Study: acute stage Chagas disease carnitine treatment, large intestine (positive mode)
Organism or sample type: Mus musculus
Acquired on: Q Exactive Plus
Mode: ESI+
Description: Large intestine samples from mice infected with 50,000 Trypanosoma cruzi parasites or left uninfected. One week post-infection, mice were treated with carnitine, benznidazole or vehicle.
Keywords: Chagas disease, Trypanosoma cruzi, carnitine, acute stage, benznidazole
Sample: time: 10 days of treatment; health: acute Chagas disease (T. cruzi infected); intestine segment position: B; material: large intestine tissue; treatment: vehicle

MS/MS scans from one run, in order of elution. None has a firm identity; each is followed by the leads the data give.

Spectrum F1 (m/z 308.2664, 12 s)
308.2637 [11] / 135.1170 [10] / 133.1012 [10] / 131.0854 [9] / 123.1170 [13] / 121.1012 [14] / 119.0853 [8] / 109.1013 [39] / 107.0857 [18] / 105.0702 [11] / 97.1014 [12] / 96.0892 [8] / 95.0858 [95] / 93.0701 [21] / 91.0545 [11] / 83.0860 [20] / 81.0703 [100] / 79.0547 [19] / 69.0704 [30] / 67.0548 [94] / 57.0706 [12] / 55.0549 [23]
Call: Small ions: 107.0857 C8H11+, 105.0702 C8H9+, 97.1014 C7H13+, 95.0858 C7H11+, 93.0701 C7H9+, 91.0545 C7H7+, 83.0860 C6H11+, 81.0703 C6H9+, 79.0547 C6H7+, 69.0704 C5H9+, 67.0548 C5H7+, 57.0706 C4H9+, 55.0549 C4H7+. Formula: undetermined. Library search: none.

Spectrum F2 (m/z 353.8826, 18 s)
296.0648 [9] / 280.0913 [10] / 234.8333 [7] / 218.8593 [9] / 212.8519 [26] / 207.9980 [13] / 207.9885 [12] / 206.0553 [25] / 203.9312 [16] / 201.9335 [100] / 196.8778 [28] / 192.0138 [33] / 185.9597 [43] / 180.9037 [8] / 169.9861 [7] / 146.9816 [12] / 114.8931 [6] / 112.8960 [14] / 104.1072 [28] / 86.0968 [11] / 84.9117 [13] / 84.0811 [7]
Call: Small ions: 104.1072 C5H14NO+, 86.0968 C5H12N+, 84.0811 C5H10N+. Commonly read as 104.1072 (choline), though other structures fit. Formula: undetermined. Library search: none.

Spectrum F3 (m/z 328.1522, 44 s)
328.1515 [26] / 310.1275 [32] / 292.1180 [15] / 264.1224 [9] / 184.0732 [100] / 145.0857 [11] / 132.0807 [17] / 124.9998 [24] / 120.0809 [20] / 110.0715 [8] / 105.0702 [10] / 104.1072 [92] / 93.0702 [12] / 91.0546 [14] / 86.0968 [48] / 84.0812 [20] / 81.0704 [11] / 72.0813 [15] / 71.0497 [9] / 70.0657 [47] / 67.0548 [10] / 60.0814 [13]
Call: A weak lead: LPC 4:0, C12H26NO7P, [M+H]+. A better scan would help confirm this.
Peak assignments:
60.0814: C3H10N+
67.0548: C5H7+
70.0657: C4H8N+
71.0497: C4H7O+
72.0813: C4H10N+
81.0704: C6H9+
84.0812: C5H10N+
86.0968: C5H12N+
91.0546: C7H7+
93.0702: C7H9+
104.1072: C5H14NO+
105.0702: C8H9+
120.0809: C8H10N+
124.9998: C2H6O4P+
132.0807: C9H10N+ loss of C3H17O7P
145.0857: C7H13O3+ loss of C5H14NO4P
184.0732: C5H15NO4P+ loss of C7H12O3
328.1515: precursor

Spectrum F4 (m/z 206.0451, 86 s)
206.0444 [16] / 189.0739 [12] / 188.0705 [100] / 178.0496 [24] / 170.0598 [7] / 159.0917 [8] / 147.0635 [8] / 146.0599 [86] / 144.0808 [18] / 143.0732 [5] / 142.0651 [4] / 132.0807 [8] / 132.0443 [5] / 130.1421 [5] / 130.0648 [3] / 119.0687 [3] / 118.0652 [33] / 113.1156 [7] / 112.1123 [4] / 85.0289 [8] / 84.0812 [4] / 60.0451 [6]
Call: Tentative composition C10H8NO4+.
Peak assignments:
85.0289: C4H5O2+ loss of C6H3NO2
118.0652: C8H8N+ loss of C2O4
132.0443: C8H6NO+ loss of C2H2O3
178.0496: C9H8NO3+ loss of CO
206.0444: precursor

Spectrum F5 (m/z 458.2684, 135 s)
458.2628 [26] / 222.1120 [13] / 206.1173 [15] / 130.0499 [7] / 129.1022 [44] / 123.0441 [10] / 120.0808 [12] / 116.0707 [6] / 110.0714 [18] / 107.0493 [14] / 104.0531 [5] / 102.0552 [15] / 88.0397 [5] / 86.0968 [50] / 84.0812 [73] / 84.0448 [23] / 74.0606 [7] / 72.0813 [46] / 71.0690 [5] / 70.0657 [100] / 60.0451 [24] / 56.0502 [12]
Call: Small ions: 130.0499 C5H8NO3+, 120.0808 C8H10N+, 116.0707 C5H10NO2+, 110.0714 C5H8N3+, 107.0493 C7H7O+, 102.0552 C4H8NO2+, 86.0968 C5H12N+, 84.0812 C5H10N+, 84.0448 C4H6NO+, 74.0606 C3H8NO+, 72.0813 C4H10N+, 70.0657 C4H8N+, 60.0451 C2H6NO+, 56.0502 C3H6N+. Commonly read as 110.0714 (histidine immonium), 86.0968 (leucine or isoleucine immonium), 84.0812 (lysine or pipecolate immonium), though other structures fit. Candidate ion formulas, none certain: C22H40N3O5S+ (98% of fragment height). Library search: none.

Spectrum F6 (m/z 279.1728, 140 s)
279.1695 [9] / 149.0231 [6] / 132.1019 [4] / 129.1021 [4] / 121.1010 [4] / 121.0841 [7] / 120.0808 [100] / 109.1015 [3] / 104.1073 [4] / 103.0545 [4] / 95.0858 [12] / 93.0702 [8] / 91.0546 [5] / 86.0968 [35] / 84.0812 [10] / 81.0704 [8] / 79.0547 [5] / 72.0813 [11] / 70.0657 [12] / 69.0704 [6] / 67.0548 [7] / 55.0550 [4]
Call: Small ions: 95.0858 C7H11+, 93.0702 C7H9+, 91.0546 C7H7+, 86.0968 C5H12N+, 84.0812 C5H10N+, 81.0704 C6H9+, 72.0813 C4H10N+, 70.0657 C4H8N+, 69.0704 C5H9+, 67.0548 C5H7+. Candidate ion formulas, none certain: C12H27N2O3S+ (96% of fragment height). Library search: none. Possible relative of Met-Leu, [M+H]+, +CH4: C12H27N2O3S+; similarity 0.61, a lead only.

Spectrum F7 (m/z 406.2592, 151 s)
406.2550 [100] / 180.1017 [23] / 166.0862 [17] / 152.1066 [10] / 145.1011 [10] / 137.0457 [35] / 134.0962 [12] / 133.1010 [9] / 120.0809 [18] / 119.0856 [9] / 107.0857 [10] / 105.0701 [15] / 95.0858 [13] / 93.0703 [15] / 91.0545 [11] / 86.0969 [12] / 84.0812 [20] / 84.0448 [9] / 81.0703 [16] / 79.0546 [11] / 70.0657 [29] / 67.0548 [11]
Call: Small ions: 145.1011 C11H13+, 134.0962 C9H12N+, 133.1010 C10H13+, 120.0809 C8H10N+, 119.0856 C9H11+, 107.0857 C8H11+, 105.0701 C8H9+, 95.0858 C7H11+, 93.0703 C7H9+, 91.0545 C7H7+, 86.0969 C5H12N+, 84.0812 C5H10N+, 84.0448 C4H6NO+, 81.0703 C6H9+, 79.0546 C6H7+, 70.0657 C4H8N+, 67.0548 C5H7+. Commonly read as 120.0809 (phenylalanine immonium), 91.0545 (benzyl or tropylium), 86.0969 (leucine or isoleucine immonium), though other structures fit. Formula: undetermined. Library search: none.

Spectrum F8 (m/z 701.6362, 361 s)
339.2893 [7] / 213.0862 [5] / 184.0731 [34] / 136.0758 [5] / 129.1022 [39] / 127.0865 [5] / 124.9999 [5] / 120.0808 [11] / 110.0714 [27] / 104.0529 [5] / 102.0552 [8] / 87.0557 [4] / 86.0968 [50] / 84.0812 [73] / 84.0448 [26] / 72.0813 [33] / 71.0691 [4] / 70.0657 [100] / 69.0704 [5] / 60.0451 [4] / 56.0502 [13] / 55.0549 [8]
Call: Small ions: 120.0808 C8H10N+, 110.0714 C5H8N3+, 102.0552 C4H8NO2+, 86.0968 C5H12N+, 84.0812 C5H10N+, 84.0448 C4H6NO+, 72.0813 C4H10N+, 70.0657 C4H8N+, 56.0502 C3H6N+, 55.0549 C4H7+. Commonly read as 110.0714 (histidine immonium), 84.0812 (lysine or pipecolate immonium), 84.0448 (glutamate or glutamine fragment), though other structures fit. Formula: undetermined. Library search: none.

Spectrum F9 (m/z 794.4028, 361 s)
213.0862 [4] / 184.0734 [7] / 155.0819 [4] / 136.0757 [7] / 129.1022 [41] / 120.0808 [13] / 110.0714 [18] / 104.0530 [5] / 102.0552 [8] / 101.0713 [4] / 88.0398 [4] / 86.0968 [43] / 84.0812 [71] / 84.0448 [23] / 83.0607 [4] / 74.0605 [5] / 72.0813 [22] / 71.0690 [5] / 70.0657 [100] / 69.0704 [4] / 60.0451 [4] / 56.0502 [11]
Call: Small ions: 120.0808 C8H10N+, 110.0714 C5H8N3+, 102.0552 C4H8NO2+, 86.0968 C5H12N+, 84.0812 C5H10N+, 84.0448 C4H6NO+, 74.0605 C3H8NO+, 72.0813 C4H10N+, 70.0657 C4H8N+, 56.0502 C3H6N+. Commonly read as 110.0714 (histidine immonium), 84.0812 (lysine or pipecolate immonium), 84.0448 (glutamate or glutamine fragment), though other structures fit. Formula: undetermined. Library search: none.

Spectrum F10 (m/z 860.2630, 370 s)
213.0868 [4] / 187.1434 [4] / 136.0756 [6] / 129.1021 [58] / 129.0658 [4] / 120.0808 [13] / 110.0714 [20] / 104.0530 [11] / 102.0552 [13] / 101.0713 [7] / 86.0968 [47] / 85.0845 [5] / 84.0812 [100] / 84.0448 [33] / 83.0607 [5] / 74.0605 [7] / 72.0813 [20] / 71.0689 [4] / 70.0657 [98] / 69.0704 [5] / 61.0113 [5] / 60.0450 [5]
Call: Small ions: 120.0808 C8H10N+, 110.0714 C5H8N3+, 102.0552 C4H8NO2+, 101.0713 C4H9N2O+, 86.0968 C5H12N+, 84.0812 C5H10N+, 84.0448 C4H6NO+, 83.0607 C4H7N2+, 74.0605 C3H8NO+, 72.0813 C4H10N+, 70.0657 C4H8N+. Commonly read as 110.0714 (histidine immonium), 86.0968 (leucine or isoleucine immonium), 84.0812 (lysine or pipecolate immonium), though other structures fit. Formula: undetermined. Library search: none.

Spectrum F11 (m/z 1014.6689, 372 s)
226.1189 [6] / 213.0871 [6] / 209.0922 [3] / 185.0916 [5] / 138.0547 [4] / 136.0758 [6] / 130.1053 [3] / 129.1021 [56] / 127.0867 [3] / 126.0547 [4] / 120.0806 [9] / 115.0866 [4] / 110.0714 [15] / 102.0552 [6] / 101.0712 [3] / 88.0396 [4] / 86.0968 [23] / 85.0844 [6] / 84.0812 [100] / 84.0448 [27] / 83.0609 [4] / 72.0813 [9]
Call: Small ions: 120.0806 C8H10N+, 110.0714 C5H8N3+, 102.0552 C4H8NO2+, 86.0968 C5H12N+, 84.0812 C5H10N+, 84.0448 C4H6NO+, 72.0813 C4H10N+. Commonly read as 110.0714 (histidine immonium), 86.0968 (leucine or isoleucine immonium), 84.0812 (lysine or pipecolate immonium), though other structures fit. Formula: undetermined. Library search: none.

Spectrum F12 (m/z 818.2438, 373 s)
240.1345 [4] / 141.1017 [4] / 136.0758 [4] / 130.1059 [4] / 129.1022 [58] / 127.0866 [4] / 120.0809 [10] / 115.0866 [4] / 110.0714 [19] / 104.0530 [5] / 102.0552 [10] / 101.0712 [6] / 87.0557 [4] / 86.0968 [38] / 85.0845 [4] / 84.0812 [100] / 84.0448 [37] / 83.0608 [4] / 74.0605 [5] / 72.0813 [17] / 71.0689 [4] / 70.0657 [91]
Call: Small ions: 120.0809 C8H10N+, 110.0714 C5H8N3+, 102.0552 C4H8NO2+, 101.0712 C4H9N2O+, 86.0968 C5H12N+, 84.0812 C5H10N+, 84.0448 C4H6NO+, 74.0605 C3H8NO+, 72.0813 C4H10N+, 70.0657 C4H8N+. Commonly read as 110.0714 (histidine immonium), 84.0812 (lysine or pipecolate immonium), 84.0448 (glutamate or glutamine fragment), though other structures fit. Formula: undetermined. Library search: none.

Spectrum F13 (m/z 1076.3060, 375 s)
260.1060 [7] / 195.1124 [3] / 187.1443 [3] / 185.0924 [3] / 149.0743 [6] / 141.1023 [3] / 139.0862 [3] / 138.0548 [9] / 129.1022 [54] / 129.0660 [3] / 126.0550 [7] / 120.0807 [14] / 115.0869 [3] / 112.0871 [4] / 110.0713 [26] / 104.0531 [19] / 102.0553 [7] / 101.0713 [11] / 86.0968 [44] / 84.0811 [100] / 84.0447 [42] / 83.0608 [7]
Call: Small ions: 120.0807 C8H10N+, 110.0713 C5H8N3+, 102.0553 C4H8NO2+, 101.0713 C4H9N2O+, 86.0968 C5H12N+, 84.0811 C5H10N+, 84.0447 C4H6NO+, 83.0608 C4H7N2+. Commonly read as 110.0713 (histidine immonium), 86.0968 (leucine or isoleucine immonium), 84.0811 (lysine or pipecolate immonium), though other structures fit. Formula: undetermined. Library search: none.

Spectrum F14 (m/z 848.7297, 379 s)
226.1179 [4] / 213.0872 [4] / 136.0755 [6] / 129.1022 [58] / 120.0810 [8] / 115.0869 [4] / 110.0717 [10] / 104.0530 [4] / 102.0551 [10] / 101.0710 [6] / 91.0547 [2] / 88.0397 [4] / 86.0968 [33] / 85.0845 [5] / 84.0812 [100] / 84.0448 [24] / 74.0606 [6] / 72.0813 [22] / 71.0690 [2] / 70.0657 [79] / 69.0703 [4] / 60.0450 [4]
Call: Small ions: 120.0810 C8H10N+, 102.0551 C4H8NO2+, 101.0710 C4H9N2O+, 86.0968 C5H12N+, 84.0812 C5H10N+, 84.0448 C4H6NO+, 74.0606 C3H8NO+, 72.0813 C4H10N+, 70.0657 C4H8N+. Commonly read as 86.0968 (leucine or isoleucine immonium), 84.0812 (lysine or pipecolate immonium), 84.0448 (glutamate or glutamine fragment), though other structures fit. Formula: undetermined. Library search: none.

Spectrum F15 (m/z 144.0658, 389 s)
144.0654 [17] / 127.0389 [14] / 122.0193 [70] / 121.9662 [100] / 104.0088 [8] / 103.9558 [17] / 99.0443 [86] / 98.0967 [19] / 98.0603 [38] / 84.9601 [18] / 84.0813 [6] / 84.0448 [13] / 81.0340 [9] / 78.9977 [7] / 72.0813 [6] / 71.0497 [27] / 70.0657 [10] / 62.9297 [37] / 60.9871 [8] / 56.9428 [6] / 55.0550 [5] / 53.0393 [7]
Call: Tentative composition C6H10NO3+. Another ion of the same compound would help confirm this.
